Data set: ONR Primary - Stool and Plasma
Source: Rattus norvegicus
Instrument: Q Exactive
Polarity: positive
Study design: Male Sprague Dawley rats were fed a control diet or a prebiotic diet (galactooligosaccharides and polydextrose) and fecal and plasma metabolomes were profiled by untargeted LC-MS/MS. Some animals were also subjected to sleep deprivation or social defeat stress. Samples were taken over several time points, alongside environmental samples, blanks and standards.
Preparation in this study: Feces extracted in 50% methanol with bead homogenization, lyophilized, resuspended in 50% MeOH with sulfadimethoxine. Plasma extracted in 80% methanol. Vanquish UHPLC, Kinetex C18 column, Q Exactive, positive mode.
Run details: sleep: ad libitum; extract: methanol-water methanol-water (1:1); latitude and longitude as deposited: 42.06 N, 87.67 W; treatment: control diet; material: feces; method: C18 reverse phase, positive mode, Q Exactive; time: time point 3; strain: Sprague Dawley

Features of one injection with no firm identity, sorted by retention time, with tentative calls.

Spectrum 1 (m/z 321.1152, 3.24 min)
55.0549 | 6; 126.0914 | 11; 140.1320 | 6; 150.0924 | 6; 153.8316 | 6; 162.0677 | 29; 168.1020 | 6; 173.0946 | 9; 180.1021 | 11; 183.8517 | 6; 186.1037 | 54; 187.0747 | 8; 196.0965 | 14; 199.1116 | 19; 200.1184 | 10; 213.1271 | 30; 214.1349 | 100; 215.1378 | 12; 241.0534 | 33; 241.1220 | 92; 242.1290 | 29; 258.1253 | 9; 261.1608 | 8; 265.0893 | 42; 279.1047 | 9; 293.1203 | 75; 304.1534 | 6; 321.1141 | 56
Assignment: Mass differences fit CO to 293.1203. Small ions: 126.0914 C7H12NO+.

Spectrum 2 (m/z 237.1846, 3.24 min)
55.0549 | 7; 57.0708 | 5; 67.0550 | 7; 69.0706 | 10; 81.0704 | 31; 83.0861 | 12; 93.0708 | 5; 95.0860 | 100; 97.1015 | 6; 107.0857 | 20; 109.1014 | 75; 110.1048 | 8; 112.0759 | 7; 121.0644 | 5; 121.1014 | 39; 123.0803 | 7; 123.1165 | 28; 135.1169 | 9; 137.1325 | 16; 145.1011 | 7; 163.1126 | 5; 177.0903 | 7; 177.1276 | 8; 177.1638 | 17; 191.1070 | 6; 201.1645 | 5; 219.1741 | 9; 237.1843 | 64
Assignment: Ion C15H25O2+, likely [M+H]+ of C15H24O2; structure open. (p = 0.86).
Peak assignments: 237.1843 precursor; 219.1741 C15H23O+ (H2O lost); 201.1645 C15H21+ (2 H2O lost); 177.1638 C13H21+ (C2H4O2 lost); 177.1276 C12H17O+ (C3H8O lost); 163.1126 C11H15O+ (C4H10O lost); 137.1325 C10H17+ (C5H8O2 lost); 135.1169 C10H15+ (C5H10O2 lost); 123.1165 C9H15+ (C6H10O2 lost); 123.0803 C8H11O+ (C7H14O lost); 121.1014 C9H13+ (C6H12O2 lost); 121.0644 C8H9O+ (C7H16O lost); 109.1014 C8H13+ (C7H12O2 lost); 107.0857 C8H11+ (C7H14O2 lost); 97.1015 C7H13+ (C8H12O2 lost); 95.0860 C7H11+ (C8H14O2 lost); 93.0708 C7H9+ (C8H16O2 lost); 83.0861 C6H11+ (C9H14O2 lost); 81.0704 C6H9+ (C9H16O2 lost); 69.0706 C5H9+ (C10H16O2 lost); 67.0550 C5H7+ (C10H18O2 lost); 57.0708 C4H9+ (C11H16O2 lost); 55.0549 C4H7+ (C11H18O2 lost)

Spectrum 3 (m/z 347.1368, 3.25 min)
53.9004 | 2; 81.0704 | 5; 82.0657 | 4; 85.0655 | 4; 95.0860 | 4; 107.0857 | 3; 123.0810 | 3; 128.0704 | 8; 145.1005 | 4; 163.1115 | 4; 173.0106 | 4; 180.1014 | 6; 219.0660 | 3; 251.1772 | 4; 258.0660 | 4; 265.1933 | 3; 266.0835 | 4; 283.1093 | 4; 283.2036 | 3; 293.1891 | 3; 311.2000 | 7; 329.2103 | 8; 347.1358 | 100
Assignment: Ion C19H20N2NaO3+, likely [M+Na]+ of C19H20N2O3; structure open. Another ion of the same compound would help confirm this. (p = 0.83).
Peak assignments: 347.1358 precursor; 258.0660 C16H11NaO2+•; 219.0660 C13H10NNaO+•; 180.1014 C10H14NO2+ (C9H6NNaO lost); 163.1115 C11H15O+ (C8H5N2NaO2 lost); 145.1005 C11H13+; 128.0704 C6H10NO2+; 123.0810 C8H11O+; 107.0857 C8H11+; 95.0860 C7H11+; 85.0655 C5H9O+; 82.0657 C5H8N+; 81.0704 C6H9+

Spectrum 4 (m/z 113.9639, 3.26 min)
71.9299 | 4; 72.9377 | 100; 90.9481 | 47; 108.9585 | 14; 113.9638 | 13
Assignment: Likely iron adduct ion: FeC2H4NO+. (p = 0.97)

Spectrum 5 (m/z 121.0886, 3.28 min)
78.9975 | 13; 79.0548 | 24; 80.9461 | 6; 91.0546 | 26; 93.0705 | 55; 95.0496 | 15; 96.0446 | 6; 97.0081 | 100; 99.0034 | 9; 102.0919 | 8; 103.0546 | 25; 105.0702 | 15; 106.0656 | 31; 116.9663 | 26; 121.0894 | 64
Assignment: Small ions: 106.0656 C7H8N+, 105.0702 C8H9+, 93.0705 C7H9+, 91.0546 C7H7+, 79.0548 C6H7+.

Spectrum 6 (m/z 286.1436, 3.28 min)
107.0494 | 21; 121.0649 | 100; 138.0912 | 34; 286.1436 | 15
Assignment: [M+H]+ of C17H19NO3, probably 3-(4-hydroxyphenyl)-N-[2-(4-hydroxyphenyl)ethyl]propanamide, O=C(CCc1ccc(O)cc1)NCCc1ccc(O)cc1. Likely class: Phenols. (p = 0.72).
Chance of each structure for C17H19NO3 [M+H]+: 3-(4-hydroxyphenyl)-N-[2-(4-hydroxyphenyl)ethyl]propanamide, O=C(CCc1ccc(O)cc1)NCCc1ccc(O)cc1 0.72; none of these 0.28
Peak assignments: 286.1436 precursor; 138.0912 C8H12NO+ (C9H8O2 lost); 121.0649 C8H9O+ (C9H11NO2 lost); 107.0494 C7H7O+ hydroxybenzyl

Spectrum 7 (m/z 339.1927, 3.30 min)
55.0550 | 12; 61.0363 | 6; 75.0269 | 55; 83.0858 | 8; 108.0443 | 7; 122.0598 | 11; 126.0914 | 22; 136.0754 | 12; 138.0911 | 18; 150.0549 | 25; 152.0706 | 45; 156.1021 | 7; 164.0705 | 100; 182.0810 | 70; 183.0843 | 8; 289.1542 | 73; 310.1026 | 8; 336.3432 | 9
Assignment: The ion is C20H28NaO3+. Another ion of the same compound would help confirm this. Much of the strong signal is not assigned to this ion.

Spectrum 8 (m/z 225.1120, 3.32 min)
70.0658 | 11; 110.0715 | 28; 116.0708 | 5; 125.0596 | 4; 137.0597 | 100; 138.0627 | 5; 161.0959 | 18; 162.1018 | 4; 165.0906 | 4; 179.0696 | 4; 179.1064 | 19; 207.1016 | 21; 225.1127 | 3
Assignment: Mass differences fit H2O to 207.1016, CH2O2 to 179.1064, CH2O2 + H2O to 161.0959. Small ions: 161.0959 C11H13O+, 110.0715 C5H8N3+.

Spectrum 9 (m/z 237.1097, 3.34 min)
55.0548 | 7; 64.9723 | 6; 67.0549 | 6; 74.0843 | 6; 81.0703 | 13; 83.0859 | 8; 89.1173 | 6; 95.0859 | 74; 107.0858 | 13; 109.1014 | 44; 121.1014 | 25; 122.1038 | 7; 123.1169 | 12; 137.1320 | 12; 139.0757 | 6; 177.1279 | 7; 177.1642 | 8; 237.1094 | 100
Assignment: Candidate ion formulas, none certain: C11H18NaO4+, score 0.09. Small ions: 139.0757 C8H11O2+, 123.1169 C9H15+, 121.1014 C9H13+, 109.1014 C8H13+, 107.0858 C8H11+, 95.0859 C7H11+, 83.0859 C6H11+, 81.0703 C6H9+, 55.0548 C4H7+.

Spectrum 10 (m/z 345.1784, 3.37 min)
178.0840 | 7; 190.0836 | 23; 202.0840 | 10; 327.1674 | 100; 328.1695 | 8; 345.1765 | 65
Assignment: Candidate ion formulas, none certain: C17H26N2NaO4+, score 0.18. Mass differences fit H2O to 327.1674.

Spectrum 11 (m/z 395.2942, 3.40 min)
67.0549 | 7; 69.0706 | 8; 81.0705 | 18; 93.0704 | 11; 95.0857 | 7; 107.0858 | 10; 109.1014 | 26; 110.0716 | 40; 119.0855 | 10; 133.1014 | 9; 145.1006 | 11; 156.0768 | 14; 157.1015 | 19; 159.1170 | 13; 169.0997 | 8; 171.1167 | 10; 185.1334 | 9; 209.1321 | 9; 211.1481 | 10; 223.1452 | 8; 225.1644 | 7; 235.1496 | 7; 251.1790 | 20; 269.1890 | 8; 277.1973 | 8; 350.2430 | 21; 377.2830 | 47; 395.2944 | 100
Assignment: The ion is C27H39O2+. Likely class: Steroids and steroid derivatives. (p = 0.99).
Peak assignments: 395.2944 precursor; 251.1790 C19H23+ (C8H16O2 lost); 225.1644 C17H21+ (C10H18O2 lost); 211.1481 C16H19+ (C11H20O2 lost); 209.1321 C16H17+ (C11H22O2 lost); 185.1334 C14H17+; 171.1167 C13H15+; 159.1170 C12H15+; 157.1015 C12H13+; 145.1006 C11H13+; 133.1014 C10H13+; 119.0855 C9H11+; 109.1014 C8H13+; 107.0858 C8H11+; 95.0857 C7H11+; 93.0704 C7H9+; 81.0705 C6H9+; 69.0706 C5H9+; 67.0549 C5H7+

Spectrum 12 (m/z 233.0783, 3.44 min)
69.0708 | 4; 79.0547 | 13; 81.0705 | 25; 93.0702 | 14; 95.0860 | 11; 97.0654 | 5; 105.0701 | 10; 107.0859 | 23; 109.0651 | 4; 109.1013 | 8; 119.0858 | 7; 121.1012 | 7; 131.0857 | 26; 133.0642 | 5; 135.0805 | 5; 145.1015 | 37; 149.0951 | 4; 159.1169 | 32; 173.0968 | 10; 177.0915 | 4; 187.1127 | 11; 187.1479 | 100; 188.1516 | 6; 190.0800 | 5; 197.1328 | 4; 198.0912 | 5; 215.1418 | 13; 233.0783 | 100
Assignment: Ion C11H14NaO4+, likely [M+Na]+ of C11H14O4; structure open.

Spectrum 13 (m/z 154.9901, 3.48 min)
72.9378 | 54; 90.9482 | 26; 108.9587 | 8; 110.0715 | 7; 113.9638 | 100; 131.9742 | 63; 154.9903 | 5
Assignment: Likely inorganic or metal-containing ion. (p = 0.80)

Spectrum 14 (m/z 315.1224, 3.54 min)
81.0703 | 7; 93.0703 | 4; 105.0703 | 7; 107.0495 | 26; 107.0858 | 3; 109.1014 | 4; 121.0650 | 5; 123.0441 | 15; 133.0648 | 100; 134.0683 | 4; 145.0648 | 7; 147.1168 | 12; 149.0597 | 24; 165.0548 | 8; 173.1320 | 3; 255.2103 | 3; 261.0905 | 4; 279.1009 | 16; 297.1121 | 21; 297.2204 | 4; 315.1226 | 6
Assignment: [M+H]+ of C18H18O5; a weak lead is 6-Hydroxyenterolactone, O=C1OCC(Cc2cccc(O)c2)C1Cc1cc(O)ccc1O or something close to it. Likely class: Furanoid lignans. (p = 0.52).
Chance of each structure for C18H18O5 [M+H]+: 5-Hydroxyenterolactone, O=C1OCC(Cc2cccc(O)c2)C1Cc1cc(O)cc(O)c1 0.26; 4'-Hydroxyenterolactone, O=C1OCC(Cc2ccc(O)c(O)c2)C1Cc1cccc(O)c1 0.10; 4-Hydroxyenterolactone, O=C1OCC(Cc2cccc(O)c2)C1Cc1ccc(O)c(O)c1 0.08; 6'-Hydroxyenterolactone, O=C1OCC(Cc2cc(O)ccc2O)C1Cc1cccc(O)c1 0.04; 6-Hydroxyenterolactone, O=C1OCC(Cc2cccc(O)c2)C1Cc1cc(O)ccc1O 0.04; none of these 0.48
Peak assignments: 315.1226 precursor; 297.1121 C18H17O4+ (H2O lost); 165.0548 C9H9O3+ (C9H10O2 lost); 149.0597 C9H9O2+ (C9H10O3 lost); 147.1168 C11H15+ (C7H4O5 lost); 145.0648 C10H9O+ (C8H10O4 lost); 133.0648 C9H9O+ (C9H10O4 lost); 123.0441 C7H7O2+ (C11H12O3 lost); 121.0650 C8H9O+ (C10H10O4 lost); 107.0495 C7H7O+; 105.0703 C8H9+; 93.0703 C7H9+; 81.0703 C6H9+

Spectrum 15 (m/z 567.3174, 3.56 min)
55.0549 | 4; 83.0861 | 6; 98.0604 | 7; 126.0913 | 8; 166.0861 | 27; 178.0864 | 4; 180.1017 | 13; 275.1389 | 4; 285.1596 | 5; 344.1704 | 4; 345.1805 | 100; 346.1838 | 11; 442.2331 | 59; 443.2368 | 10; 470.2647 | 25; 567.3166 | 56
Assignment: Small ions: 126.0913 C7H12NO+, 98.0604 C5H8NO+, 83.0861 C6H11+.
